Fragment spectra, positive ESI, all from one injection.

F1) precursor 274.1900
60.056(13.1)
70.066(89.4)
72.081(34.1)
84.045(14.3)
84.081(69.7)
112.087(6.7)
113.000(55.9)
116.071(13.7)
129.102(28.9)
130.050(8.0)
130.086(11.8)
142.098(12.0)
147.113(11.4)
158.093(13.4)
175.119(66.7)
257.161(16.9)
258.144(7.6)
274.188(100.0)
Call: C11H24N5O3+; most likely C11H23N5O3 as [M+H]+. No structure assigned. Estimated probability 0.72. It comes off at 0.3 min.
Annotated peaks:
274.188: precursor
257.161: C11H21N4O3+
175.119: C6H15N4O2+
158.093: C6H12N3O2+
147.113: C6H15N2O2+
142.098: C6H12N3O+
130.086: C6H12NO2+
130.050: C5H8NO3+
116.071: C5H10NO2+
112.087: C5H10N3+
84.081: C5H10N+
84.045: C4H6NO+
72.081: C4H10N+
70.066: C4H8N+

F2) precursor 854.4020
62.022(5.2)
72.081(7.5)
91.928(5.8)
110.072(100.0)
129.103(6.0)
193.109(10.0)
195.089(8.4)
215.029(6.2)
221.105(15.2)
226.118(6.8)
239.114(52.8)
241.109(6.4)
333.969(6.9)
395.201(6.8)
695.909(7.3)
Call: Best ion formula, uncertain: C40H56N9O12+. This ion alone may not settle the call. Estimated probability 0.56. It comes off at 2.1 min.
Annotated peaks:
241.109: C13H13N4O+
239.114: C10H15N4O3+
221.105: C12H15NO3+•
193.109: C9H13N4O+
110.072: C5H8N3+
72.081: C4H10N+

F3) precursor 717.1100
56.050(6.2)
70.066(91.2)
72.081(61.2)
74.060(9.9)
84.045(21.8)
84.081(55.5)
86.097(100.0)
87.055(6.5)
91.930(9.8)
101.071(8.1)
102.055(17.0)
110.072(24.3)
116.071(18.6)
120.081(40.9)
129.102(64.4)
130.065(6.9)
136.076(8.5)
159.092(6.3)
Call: By mass alone: 159.092 C10H11N2+, 136.076 C8H10NO+, 130.065 C9H8N+, 120.081 C8H10N+, 116.071 C5H10NO2+, 102.055 C4H8NO2+, 101.071 C4H9N2O+, 87.055 C3H7N2O+, 86.097 C5H12N+, 84.081 C5H10N+, 84.045 C4H6NO+, 74.060 C3H8NO+, 72.081 C4H10N+, 70.066 C4H8N+, 56.050 C3H6N+. Candidate ion formulas, none certain: C23H29N2O24+ (score 0.23, explains 91%). It comes off at 4.0 min.

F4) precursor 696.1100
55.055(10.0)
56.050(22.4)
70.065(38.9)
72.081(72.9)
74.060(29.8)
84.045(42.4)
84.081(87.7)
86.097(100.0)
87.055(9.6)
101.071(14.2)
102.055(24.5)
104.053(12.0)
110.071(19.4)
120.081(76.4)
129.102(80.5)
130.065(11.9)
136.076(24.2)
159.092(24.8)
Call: By mass alone: 159.092 C10H11N2+, 130.065 C9H8N+, 120.081 C8H10N+, 110.071 C5H8N3+, 102.055 C4H8NO2+, 101.071 C4H9N2O+, 87.055 C3H7N2O+, 86.097 C5H12N+, 84.081 C5H10N+, 84.045 C4H6NO+, 74.060 C3H8NO+, 72.081 C4H10N+, 70.065 C4H8N+, 56.050 C3H6N+, 55.055 C4H7+. It comes off at 4.0 min.

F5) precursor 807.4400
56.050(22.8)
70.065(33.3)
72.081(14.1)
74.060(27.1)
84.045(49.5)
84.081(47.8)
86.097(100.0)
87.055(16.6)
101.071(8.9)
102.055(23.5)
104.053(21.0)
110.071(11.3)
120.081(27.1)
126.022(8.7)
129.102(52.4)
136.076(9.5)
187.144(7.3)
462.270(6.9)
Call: By mass alone: 136.076 C8H10NO+, 120.081 C8H10N+, 110.071 C5H8N3+, 102.055 C4H8NO2+, 101.071 C4H9N2O+, 87.055 C3H7N2O+, 86.097 C5H12N+, 84.081 C5H10N+, 84.045 C4H6NO+, 74.060 C3H8NO+, 72.081 C4H10N+, 70.065 C4H8N+, 56.050 C3H6N+. It comes off at 4.1 min.

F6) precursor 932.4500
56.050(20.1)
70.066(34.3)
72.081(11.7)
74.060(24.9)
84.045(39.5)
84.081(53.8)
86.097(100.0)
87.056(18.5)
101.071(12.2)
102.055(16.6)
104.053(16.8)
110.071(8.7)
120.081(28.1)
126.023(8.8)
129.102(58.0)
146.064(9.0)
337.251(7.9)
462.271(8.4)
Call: By mass alone: 120.081 C8H10N+, 110.071 C5H8N3+, 102.055 C4H8NO2+, 101.071 C4H9N2O+, 87.056 C3H7N2O+, 86.097 C5H12N+, 84.081 C5H10N+, 84.045 C4H6NO+, 74.060 C3H8NO+, 72.081 C4H10N+, 70.066 C4H8N+, 56.050 C3H6N+. It comes off at 4.1 min.

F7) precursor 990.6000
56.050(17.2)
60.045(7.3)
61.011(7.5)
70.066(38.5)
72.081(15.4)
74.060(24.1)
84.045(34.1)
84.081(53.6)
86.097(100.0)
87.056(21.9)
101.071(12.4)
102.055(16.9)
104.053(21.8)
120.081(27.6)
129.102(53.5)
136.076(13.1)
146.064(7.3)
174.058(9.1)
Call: By mass alone: 136.076 C8H10NO+, 120.081 C8H10N+, 102.055 C4H8NO2+, 101.071 C4H9N2O+, 87.056 C3H7N2O+, 86.097 C5H12N+, 84.081 C5H10N+, 84.045 C4H6NO+, 74.060 C3H8NO+, 72.081 C4H10N+, 70.066 C4H8N+, 60.045 C2H6NO+, 56.050 C3H6N+. It comes off at 4.2 min.

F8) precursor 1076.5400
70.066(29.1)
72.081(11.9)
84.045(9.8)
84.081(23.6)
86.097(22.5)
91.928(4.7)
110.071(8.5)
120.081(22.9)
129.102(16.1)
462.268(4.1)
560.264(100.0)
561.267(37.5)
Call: By mass alone: 120.081 C8H10N+, 110.071 C5H8N3+, 86.097 C5H12N+, 84.081 C5H10N+, 84.045 C4H6NO+, 72.081 C4H10N+, 70.066 C4H8N+. It comes off at 4.3 min.

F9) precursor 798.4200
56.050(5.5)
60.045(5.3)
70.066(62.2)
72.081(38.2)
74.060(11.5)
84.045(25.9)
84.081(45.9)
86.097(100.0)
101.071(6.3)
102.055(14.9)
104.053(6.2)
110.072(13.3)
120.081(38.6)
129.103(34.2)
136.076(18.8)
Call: By mass alone: 136.076 C8H10NO+, 120.081 C8H10N+, 102.055 C4H8NO2+, 101.071 C4H9N2O+, 86.097 C5H12N+, 84.081 C5H10N+, 84.045 C4H6NO+, 74.060 C3H8NO+, 72.081 C4H10N+, 70.066 C4H8N+, 60.045 C2H6NO+, 56.050 C3H6N+. It comes off at 4.4 min.

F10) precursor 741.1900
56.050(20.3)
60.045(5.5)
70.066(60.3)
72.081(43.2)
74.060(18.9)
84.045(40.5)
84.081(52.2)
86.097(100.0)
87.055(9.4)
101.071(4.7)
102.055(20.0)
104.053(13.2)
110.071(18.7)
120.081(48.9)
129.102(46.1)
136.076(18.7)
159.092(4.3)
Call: By mass alone: 136.076 C8H10NO+, 120.081 C8H10N+, 110.071 C5H8N3+, 102.055 C4H8NO2+, 87.055 C3H7N2O+, 86.097 C5H12N+, 84.081 C5H10N+, 84.045 C4H6NO+, 74.060 C3H8NO+, 72.081 C4H10N+, 70.066 C4H8N+, 60.045 C2H6NO+, 56.050 C3H6N+. It comes off at 4.4 min.

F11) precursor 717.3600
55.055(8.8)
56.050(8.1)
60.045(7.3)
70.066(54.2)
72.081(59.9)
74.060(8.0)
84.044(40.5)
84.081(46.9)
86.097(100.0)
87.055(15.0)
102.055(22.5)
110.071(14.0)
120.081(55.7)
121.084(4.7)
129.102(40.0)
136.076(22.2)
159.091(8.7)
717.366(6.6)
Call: By mass alone: 159.091 C10H11N2+, 136.076 C8H10NO+, 120.081 C8H10N+, 110.071 C5H8N3+, 102.055 C4H8NO2+, 87.055 C3H7N2O+, 86.097 C5H12N+, 84.081 C5H10N+, 84.044 C4H6NO+, 74.060 C3H8NO+, 72.081 C4H10N+, 70.066 C4H8N+, 60.045 C2H6NO+, 56.050 C3H6N+, 55.055 C4H7+. Candidate ion formulas, none certain: C37H53N2O12+ (score 0.11, explains 87%). It comes off at 4.9 min.

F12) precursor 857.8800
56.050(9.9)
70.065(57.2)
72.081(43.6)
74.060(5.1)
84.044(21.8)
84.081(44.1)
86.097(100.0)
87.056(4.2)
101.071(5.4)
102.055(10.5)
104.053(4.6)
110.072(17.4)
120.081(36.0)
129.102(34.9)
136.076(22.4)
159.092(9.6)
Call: By mass alone: 159.092 C10H11N2+, 120.081 C8H10N+, 102.055 C4H8NO2+, 101.071 C4H9N2O+, 86.097 C5H12N+, 84.081 C5H10N+, 84.044 C4H6NO+, 74.060 C3H8NO+, 72.081 C4H10N+, 70.065 C4H8N+, 56.050 C3H6N+. It comes off at 5.3 min.

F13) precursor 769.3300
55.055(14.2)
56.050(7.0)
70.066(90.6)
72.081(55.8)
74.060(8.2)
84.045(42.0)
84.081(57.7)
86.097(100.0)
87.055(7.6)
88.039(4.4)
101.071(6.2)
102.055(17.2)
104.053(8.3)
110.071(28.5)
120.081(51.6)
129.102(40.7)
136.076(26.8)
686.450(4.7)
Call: By mass alone: 136.076 C8H10NO+, 120.081 C8H10N+, 110.071 C5H8N3+, 102.055 C4H8NO2+, 101.071 C4H9N2O+, 87.055 C3H7N2O+, 86.097 C5H12N+, 84.081 C5H10N+, 84.045 C4H6NO+, 74.060 C3H8NO+, 72.081 C4H10N+, 70.066 C4H8N+, 56.050 C3H6N+, 55.055 C4H7+. It comes off at 5.4 min.

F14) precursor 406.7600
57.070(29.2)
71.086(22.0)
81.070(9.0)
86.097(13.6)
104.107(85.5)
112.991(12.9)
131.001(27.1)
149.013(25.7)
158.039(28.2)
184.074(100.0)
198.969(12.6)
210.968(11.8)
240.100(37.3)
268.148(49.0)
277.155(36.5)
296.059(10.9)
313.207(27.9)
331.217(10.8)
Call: By mass alone: 104.107 C5H14NO+, 86.097 C5H12N+, 81.070 C6H9+, 71.086 C5H11+, 57.070 C4H9+. It comes off at 6.3 min.

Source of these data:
Source: Mus musculus
Acquired on: Q Exactive
Material: jejunum
Extract: methanol-water (1:1)
Method: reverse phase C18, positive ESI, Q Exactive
Study: ABX 3D Mouse Plates 1-16
